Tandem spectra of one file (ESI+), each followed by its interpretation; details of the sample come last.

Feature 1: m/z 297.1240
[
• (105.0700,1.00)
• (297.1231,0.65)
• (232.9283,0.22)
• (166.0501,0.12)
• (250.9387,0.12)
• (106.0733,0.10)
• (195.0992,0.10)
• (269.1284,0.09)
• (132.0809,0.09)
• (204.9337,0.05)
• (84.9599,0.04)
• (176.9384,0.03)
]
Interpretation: Tentative composition C17H17N2O3+. Estimated probability 0.83. Retention time: 205 s.
Chance of each structure: 5% CCc1cc(=O)oc2nc(CCc3ccccc3)[nH]c(=O)c12 as [M+H]+; 4% COc1cc2c(cc1O)N=CC1CC3C=CC=CC3N1C2=O as [M+H]+; 4% O=C(O)C1=CC(=CC=NCCc2ccccc2)CC(C(=O)O)N1 as [M+H-H2O]+; 87% other

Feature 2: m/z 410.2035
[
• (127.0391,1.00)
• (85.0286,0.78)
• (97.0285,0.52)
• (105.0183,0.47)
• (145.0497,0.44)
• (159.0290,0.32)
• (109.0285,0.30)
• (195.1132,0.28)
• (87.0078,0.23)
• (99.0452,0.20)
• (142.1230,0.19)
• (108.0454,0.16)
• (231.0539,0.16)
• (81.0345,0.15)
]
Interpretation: Ion C17H32NO10+, likely [M+NH4]+ of C17H28O10; structure open. Estimated probability 0.90. Retention time: 206 s.
Chance of each structure for C17H28O10 [M+NH4]+: 19% CCCCCCCC(=O)OC1OC(COC(=O)CC(=O)O)C(O)C(O)C1O (in silico); 81% other

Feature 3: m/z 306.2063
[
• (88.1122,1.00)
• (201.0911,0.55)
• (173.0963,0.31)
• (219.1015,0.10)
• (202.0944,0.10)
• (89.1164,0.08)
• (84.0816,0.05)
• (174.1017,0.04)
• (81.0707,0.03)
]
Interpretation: Tentative composition C18H28NO3+. This spectrum alone may not be enough to confirm it. Estimated probability 0.61. Retention time: 206 s.

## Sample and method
Source: Zea mays with Bacillus subtilis
MS platform: Q-Exactive
Preparation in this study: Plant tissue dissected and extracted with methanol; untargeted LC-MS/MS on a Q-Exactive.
Run details: material: corn plant tissue; extract: methanol; treatment: Bacillus subtilis inoculation
Data set: Corn-Bacillus Interaction V
